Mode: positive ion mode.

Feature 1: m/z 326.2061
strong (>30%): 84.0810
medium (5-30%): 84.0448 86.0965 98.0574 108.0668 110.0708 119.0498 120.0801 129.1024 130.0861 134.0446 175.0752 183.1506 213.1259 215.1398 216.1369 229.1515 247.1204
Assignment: C16H28N3O4+; most likely C16H27N3O4 as [M+H]+. No structure assigned. A better scan would help confirm this. RT 2.4 min.
Peak assignments: m/z 84.0448 C4H6NO+; m/z 84.0810 C5H10N+; m/z 86.0965 C5H12N+; m/z 108.0668 C3H10NO3+; m/z 110.0708 C5H8N3+; m/z 119.0498 C8H7O+; m/z 120.0801 C8H10N+; m/z 129.1024 C6H13N2O+; m/z 130.0861 C6H12NO2+; m/z 134.0446 C4H8NO4+; m/z 175.0752 C11H11O2+; m/z 183.1506 C10H19N2O+; m/z 215.1398 C10H19N2O3+; m/z 216.1369 C14H18NO+
Candidates for C16H27N3O4 [M+H]+, with the chance of each: 28% Ile-Pro-Pro, CCC(C)C(N)C(=O)N1CCCC1C(=O)N1CCCC1C(=O)O; 17% Leu-Pro-Pro, CC(C)CC(N)C(=O)N1CCCC1C(=O)N1CCCC1C(=O)O; 55% none of these

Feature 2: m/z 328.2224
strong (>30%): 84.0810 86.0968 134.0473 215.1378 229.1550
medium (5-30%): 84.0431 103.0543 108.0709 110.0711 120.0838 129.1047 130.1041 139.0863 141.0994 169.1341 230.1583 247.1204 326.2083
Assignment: Low-mass fragments fit 103.0543 C8H7+, 86.0968 C5H12N+, 84.0810 C5H10N+. Often a marker: 86.0968 (leucine or isoleucine immonium), 84.0810 (lysine or pipecolate immonium); isomers are possible. Formula candidates: C16H30N3O4+, score 0.18. RT 2.4 min.

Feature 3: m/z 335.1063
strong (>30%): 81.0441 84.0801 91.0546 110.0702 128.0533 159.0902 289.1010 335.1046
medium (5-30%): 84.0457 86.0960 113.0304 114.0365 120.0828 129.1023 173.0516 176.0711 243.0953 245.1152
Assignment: [M+H]+ of C16H18N2O4S; probably Penicillin G, CC1(C)SC2C(NC(=O)Cc3ccccc3)C(=O)N2C1C(=O)O or a near isomer. RT 2.4 min.
Peak assignments: m/z 81.0441 C4H5N2+; m/z 84.0457 C4H6NO+; m/z 84.0801 C5H10N+; m/z 86.0960 C5H12N+; m/z 91.0546 C7H7+; m/z 114.0365 C5H8NS+; m/z 128.0533 C6H10NS+; m/z 129.1023 C6H13N2O+; m/z 176.0711 C10H10NO2+; m/z 243.0953 C14H15N2S+; m/z 245.1152 C15H17O3+; m/z 289.1010 C15H17N2O2S+; m/z 335.1046 C16H19N2O4S+ precursor
Candidates for C16H18N2O4S [M+H]+, with the chance of each: 30% benzylpenillic acid, CC1(C)SC2C(C(=O)O)N=C(Cc3ccccc3)N2C1C(=O)O; 30% Penicillin G, CC1(C)SC2C(NC(=O)Cc3ccccc3)C(=O)N2C1C(=O)O; 9% CC1(C)SC(C2N=C(Cc3ccccc3)OC2=O)NC1C(=O)O; 7% benzylpenicillenic acid, CC(C)(S)C(NC=C1N=C(Cc2ccccc2)OC1=O)C(=O)O; 4% CC(C)(S)C1C(=O)OC2C(NC(=O)Cc3ccccc3)C(=O)N21; 20% none of these

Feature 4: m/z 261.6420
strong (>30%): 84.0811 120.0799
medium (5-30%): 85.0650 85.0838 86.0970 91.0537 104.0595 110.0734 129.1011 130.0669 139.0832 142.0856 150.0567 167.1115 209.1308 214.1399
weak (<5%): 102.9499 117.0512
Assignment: No annotation. RT 2.4 min.

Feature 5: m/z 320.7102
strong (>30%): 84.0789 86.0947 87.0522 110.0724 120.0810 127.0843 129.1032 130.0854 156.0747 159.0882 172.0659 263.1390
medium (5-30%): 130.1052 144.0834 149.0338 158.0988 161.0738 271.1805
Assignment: Low-mass fragments fit 120.0810 C8H10N+. Often a marker: 120.0810 (phenylalanine immonium); isomers are possible. RT 2.4 min.

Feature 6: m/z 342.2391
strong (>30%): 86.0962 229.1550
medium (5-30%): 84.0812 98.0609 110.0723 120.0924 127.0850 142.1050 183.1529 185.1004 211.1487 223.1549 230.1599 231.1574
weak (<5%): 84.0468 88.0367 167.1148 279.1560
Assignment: [M+H]+ of C17H31N3O4; probably diprotin A, CCC(C)C(N)C(=O)N1CCCC1C(=O)NC(C(=O)O)C(C)CC or a near isomer. RT 2.4 min.
Peak assignments: m/z 84.0812 C5H10N+; m/z 86.0962 C5H12N+; m/z 98.0609 C5H8NO+; m/z 211.1487 C16H19+; m/z 229.1550 C11H21N2O3+
Candidates for C17H31N3O4 [M+H]+, with the chance of each: 10% diprotin A, CCC(C)C(N)C(=O)N1CCCC1C(=O)NC(C(=O)O)C(C)CC; 90% none of these

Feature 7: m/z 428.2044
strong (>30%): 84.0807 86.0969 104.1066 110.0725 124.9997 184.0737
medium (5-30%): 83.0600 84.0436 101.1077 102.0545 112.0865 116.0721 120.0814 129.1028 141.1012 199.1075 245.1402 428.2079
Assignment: Tentatively the lipid LPC 9:1;O2 (C17H34NO9P, [M+H]+). RT 2.4 min.
Peak assignments: m/z 84.0436 C4H6NO+; m/z 84.0807 C5H10N+; m/z 86.0969 C5H12N+; m/z 102.0545 C4H8NO2+; m/z 104.1066 C5H14NO+; m/z 120.0814 C8H10N+; m/z 124.9997 C2H6O4P+; m/z 184.0737 C5H15NO4P+; m/z 199.1075 C7H20O4P+; m/z 428.2079 C17H35NO9P+ precursor

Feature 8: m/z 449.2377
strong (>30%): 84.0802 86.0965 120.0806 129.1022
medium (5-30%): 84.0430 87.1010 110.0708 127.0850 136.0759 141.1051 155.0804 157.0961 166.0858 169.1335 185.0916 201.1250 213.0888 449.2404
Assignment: Low-mass fragments fit 120.0806 C8H10N+, 86.0965 C5H12N+, 84.0802 C5H10N+. Often a marker: 120.0806 (phenylalanine immonium), 86.0965 (leucine or isoleucine immonium), 84.0802 (lysine or pipecolate immonium); isomers are possible. RT 2.5 min.

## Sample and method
Organism: Mus musculus
Acquired on: maXis
Preparation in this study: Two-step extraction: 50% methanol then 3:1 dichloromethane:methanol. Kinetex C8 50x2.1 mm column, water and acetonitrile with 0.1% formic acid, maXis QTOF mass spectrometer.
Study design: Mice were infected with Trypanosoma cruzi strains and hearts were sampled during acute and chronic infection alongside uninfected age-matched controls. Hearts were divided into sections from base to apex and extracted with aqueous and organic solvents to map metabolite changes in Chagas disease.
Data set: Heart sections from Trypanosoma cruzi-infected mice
